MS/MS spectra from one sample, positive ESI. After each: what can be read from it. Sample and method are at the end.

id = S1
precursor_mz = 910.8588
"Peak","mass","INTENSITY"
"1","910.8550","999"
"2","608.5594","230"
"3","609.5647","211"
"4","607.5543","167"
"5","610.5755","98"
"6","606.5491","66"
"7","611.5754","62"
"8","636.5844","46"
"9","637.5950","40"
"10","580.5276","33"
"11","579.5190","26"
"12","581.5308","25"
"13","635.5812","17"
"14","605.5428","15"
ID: Ion formula probably C57H114NO6+. The selected precursor is its M+2 isotope peak. Retention time: 11.1 min.

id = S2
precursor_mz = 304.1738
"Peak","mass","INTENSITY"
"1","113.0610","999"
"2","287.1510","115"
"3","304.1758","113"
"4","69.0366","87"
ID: Tentatively C=C(C)C(=O)OCCOCCOCCOC(=O)C(=C)C or a related isomer (C14H22O6, [M+NH4]+). Class: Carboxylic acids and derivatives. Retention time: 11.2 min.
Chance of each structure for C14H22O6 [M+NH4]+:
  47% C=C(C)C(=O)OCCOCCOCCOC(=O)C(=C)C
  53% not listed
Fragment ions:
  113.0610 C6H9O2+ (C8H17NO4 lost)
  287.1510 C14H23O6+ (NH3 lost)
  304.1758 C14H26NO6+ precursor

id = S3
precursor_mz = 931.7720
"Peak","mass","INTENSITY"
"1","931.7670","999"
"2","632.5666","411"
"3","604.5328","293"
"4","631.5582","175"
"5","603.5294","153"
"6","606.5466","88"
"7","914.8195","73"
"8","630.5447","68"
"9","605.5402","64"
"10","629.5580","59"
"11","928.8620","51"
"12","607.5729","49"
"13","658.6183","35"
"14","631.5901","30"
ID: Ion formula probably C59H104NaO6+. Another ion of the same compound would help confirm this. Retention time: 11.6 min.

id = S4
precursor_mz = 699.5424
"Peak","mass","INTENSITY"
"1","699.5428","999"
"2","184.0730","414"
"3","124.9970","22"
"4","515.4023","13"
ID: C39H76N2O6P+; most likely C39H75N2O6P as [M+H]+. No structure assigned. Retention time: 4.9 min.
Fragment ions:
  184.0730 C5H15NO4P+
  699.5428 C39H76N2O6P+ precursor

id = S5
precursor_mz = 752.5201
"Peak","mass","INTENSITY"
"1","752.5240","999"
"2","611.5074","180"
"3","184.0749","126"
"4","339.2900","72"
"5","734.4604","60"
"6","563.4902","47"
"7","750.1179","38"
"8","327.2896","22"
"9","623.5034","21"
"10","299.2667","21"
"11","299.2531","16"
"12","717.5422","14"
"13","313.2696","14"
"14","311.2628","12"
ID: Ion formula probably C42H75NO8P+. Class: Glycerophospholipids. Retention time: 5.1 min.
Fragment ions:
  327.2896 C20H39O3+
  339.2900 C21H39O3+
  611.5074 C40H67O4+ (C2H8NO4P lost)
  752.5240 C42H75NO8P+ precursor

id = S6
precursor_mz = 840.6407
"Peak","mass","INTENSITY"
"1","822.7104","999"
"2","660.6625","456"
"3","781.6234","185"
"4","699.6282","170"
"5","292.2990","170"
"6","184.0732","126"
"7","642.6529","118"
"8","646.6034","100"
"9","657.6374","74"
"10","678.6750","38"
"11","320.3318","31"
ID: Ion formula probably C48H91NO8P+. Retention time: 8.8 min.

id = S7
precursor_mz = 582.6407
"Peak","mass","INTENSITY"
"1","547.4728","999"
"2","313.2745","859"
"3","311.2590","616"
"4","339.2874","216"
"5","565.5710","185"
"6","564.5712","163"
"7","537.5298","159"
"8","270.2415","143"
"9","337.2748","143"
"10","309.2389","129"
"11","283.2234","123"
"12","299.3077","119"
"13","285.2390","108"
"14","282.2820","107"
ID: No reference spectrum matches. Formula: undetermined. Retention time: 7.6 min.

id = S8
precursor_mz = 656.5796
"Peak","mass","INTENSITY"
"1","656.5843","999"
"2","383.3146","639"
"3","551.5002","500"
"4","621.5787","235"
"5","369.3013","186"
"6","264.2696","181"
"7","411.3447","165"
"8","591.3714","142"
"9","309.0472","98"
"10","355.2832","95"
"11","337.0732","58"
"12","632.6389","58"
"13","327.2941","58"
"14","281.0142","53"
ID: Composition C39H78NO6+; not identified further. A better scan would help confirm this. Retention time: 8.9 min.

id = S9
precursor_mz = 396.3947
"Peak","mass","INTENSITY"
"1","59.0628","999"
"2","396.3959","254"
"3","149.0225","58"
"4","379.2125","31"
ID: Ion formula probably C24H50N3O+. Another ion of the same compound would help confirm this. Much of the strong signal is not assigned to this ion. Retention time: 4.6 min.

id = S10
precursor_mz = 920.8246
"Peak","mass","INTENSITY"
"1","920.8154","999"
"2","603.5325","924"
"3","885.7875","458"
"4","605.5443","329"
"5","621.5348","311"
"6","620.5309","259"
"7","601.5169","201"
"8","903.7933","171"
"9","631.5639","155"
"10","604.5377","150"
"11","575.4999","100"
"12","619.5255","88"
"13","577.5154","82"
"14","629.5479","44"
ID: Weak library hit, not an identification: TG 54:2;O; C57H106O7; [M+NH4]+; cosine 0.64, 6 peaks. Formula: undetermined. Precursor loses H2O + NH3 to 885.7875. Retention time: 9.8 min.

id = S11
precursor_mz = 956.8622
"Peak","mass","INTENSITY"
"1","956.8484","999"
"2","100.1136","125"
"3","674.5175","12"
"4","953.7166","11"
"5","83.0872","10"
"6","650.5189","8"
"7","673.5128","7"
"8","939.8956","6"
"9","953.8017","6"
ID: Ion formula probably C61H114NO6+. Retention time: 10.5 min.

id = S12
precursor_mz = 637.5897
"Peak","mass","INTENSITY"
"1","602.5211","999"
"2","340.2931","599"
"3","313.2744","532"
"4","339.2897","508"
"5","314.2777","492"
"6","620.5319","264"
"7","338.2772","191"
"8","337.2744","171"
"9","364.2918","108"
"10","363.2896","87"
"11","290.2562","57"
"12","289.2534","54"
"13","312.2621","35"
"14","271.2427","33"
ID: Ion formula probably C39H77N2O4+. Much of the strong signal is not assigned to this ion. Retention time: 7.9 min.

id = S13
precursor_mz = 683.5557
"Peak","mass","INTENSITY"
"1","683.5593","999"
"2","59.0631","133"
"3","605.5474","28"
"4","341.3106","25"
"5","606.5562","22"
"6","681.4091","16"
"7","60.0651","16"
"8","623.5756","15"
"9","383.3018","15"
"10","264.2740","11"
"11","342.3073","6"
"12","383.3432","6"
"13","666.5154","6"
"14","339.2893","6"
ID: Composition C42H76NaO5+; not identified further. Another ion of the same compound would help confirm this. Retention time: 8.5 min.

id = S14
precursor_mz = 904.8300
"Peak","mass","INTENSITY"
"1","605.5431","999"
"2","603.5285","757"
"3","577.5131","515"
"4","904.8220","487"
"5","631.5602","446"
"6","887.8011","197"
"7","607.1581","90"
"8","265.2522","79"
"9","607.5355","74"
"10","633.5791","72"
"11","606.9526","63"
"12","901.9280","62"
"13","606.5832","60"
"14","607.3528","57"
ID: Ion formula probably C57H110NO6+. A better scan would help confirm this. Retention time: 10.8 min.

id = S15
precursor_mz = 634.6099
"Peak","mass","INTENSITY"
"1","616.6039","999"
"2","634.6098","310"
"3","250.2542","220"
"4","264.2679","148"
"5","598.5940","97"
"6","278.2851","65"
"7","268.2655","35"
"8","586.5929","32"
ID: C41H80NO3+; most likely C41H79NO3 as [M+H]+. No structure assigned. Class: Sphingolipids. Retention time: 8.2 min.
Fragment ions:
  250.2542 C17H32N+
  264.2679 C18H34N+
  278.2851 C19H36N+
  598.5940 C41H76NO+ (2 H2O lost)
  616.6039 C41H78NO2+ (H2O lost)
  634.6098 C41H80NO3+ precursor

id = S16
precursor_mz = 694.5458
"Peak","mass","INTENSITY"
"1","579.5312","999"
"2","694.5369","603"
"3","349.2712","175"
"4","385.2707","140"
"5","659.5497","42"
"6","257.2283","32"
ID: Likely inorganic or metal-containing ion. Retention time: 7.2 min.

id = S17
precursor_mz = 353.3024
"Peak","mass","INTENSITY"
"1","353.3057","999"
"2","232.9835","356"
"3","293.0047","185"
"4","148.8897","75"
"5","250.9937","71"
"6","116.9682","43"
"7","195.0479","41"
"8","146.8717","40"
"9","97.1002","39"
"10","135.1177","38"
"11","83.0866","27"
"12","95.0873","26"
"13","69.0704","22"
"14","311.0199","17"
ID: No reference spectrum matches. Formula: undetermined. By mass alone: 135.1177 C10H15+, 83.0866 C6H11+, 69.0704 C5H9+. Retention time: 8.3 min.

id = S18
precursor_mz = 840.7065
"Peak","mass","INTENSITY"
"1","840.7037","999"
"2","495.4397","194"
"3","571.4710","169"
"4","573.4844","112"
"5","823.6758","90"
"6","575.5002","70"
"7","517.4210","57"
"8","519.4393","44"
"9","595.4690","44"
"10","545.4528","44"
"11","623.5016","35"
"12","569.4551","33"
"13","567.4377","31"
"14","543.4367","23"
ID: Composition C53H94NO6+; not identified further. Retention time: 9.8 min.

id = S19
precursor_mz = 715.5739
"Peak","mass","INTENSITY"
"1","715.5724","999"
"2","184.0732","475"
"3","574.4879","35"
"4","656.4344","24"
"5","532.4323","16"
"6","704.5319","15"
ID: Probably SM 35:2;O2, C40H79N2O6P, as [M+H]+. Retention time: 5.7 min.
Fragment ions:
  184.0732 C5H15NO4P+
  715.5724 C40H80N2O6P+ precursor

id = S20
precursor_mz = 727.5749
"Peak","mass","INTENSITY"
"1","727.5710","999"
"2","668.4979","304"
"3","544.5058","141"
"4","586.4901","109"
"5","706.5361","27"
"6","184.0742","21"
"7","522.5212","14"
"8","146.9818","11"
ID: C39H81N2NaO6P+; most likely C39H81N2O6P as [M+Na]+. No structure assigned. Retention time: 6.2 min.
Fragment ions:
  544.5058 C34H67NNaO2+ (C5H14NO4P lost)
  668.4979 C36H72NNaO6P+ (C3H9N lost)
  727.5710 C39H81N2NaO6P+ precursor

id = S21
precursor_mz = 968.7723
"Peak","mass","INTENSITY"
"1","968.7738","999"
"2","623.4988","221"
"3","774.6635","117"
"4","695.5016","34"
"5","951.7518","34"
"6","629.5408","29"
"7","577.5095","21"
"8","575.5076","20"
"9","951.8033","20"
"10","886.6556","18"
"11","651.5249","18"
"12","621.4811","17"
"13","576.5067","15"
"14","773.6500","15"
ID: Ion formula probably C63H102NO6+. Retention time: 10.1 min.

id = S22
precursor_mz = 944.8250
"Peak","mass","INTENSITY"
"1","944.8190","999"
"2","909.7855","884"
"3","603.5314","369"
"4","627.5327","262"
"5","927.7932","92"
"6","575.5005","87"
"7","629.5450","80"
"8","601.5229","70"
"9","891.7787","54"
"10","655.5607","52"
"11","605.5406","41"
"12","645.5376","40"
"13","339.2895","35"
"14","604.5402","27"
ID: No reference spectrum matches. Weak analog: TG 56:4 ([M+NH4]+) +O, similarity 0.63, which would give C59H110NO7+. Formula: undetermined. Retention time: 9.6 min.

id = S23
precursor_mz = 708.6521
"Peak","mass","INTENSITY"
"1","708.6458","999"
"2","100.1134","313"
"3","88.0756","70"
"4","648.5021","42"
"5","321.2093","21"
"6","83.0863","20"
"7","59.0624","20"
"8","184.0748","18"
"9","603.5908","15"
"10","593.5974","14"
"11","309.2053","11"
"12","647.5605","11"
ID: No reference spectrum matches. Formula: undetermined. By mass alone: 100.1134 C6H14N+, 88.0756 C4H10NO+, 83.0863 C6H11+. Retention time: 8.2 min.

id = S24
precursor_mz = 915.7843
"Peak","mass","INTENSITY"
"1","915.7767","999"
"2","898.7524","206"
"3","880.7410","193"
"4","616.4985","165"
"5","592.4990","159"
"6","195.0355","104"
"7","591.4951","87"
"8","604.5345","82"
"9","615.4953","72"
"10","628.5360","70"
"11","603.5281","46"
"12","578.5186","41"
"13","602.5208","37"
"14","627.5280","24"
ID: Composition C57H104NO7+; not identified further. Class: Glycerolipids. The selected precursor is its M+1 isotope peak. Retention time: 9.6 min.

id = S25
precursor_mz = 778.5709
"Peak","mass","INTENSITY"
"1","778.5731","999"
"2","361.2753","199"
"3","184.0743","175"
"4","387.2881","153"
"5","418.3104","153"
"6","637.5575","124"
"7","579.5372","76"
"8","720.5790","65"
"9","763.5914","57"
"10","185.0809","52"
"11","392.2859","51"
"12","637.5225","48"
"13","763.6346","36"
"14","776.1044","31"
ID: Ion formula probably C45H81NO7P+. Class: Glycerophospholipids. Retention time: 7.4 min.
Fragment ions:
  184.0743 C5H15NO4P+
  185.0809 C9H13O4+
  361.2753 C23H37O3+
  387.2881 C25H39O3+
  579.5372 C37H71O4+ (C8H10NO3P lost)
  637.5225 C42H69O4+ (C3H12NO3P lost)
  637.5575 C43H73O3+ (C2H8NO4P lost)
  778.5731 C45H81NO7P+ precursor

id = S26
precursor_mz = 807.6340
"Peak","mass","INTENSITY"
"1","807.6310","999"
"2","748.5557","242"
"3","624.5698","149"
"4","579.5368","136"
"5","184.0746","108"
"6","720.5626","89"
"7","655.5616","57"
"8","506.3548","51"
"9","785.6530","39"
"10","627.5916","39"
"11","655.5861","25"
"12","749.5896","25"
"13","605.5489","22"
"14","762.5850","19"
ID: Composition C45H89N2NaO6P+; not identified further. A better scan would help confirm this. Retention time: 7.4 min.
Fragment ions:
  749.5896 C42H83N2NaO5P+ (C3H6O lost)
  807.6310 C45H89N2NaO6P+ precursor

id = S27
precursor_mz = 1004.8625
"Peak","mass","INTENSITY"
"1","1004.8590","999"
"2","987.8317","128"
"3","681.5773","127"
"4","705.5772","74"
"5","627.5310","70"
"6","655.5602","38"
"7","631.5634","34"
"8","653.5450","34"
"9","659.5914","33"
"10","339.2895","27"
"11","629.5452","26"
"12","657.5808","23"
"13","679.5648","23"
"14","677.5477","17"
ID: Composition C65H114NO6+; not identified further. Retention time: 10.8 min.

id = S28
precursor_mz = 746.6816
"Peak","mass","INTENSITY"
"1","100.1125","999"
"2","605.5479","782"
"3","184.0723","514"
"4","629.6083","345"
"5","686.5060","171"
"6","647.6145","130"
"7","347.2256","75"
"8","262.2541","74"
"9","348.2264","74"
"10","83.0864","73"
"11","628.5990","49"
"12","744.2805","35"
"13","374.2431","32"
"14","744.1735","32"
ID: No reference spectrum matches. Formula: undetermined. By mass alone: 100.1125 C6H14N+, 83.0864 C6H11+. Retention time: 8.3 min.

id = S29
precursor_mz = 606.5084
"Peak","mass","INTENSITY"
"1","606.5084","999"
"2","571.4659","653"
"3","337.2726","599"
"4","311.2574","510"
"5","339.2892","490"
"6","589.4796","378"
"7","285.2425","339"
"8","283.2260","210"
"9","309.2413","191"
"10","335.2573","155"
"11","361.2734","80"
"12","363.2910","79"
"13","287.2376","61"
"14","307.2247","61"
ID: Composition C37H68NO5+; not identified further. Class: Glycerolipids. Retention time: 7.0 min.
Fragment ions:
  283.2260 C17H31O3+
  285.2425 C17H33O3+
  287.2376 C20H31O+
  309.2413 C19H33O3+
  311.2574 C19H35O3+
  335.2573 C21H35O3+
  337.2726 C21H37O3+
  339.2892 C21H39O3+
  361.2734 C23H37O3+
  363.2910 C23H39O3+
  606.5084 C37H68NO5+ precursor

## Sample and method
Organism: Homo sapiens
Material: cultured liver cells
Method: positive mode QTOF
Strain: Huh-7
Project: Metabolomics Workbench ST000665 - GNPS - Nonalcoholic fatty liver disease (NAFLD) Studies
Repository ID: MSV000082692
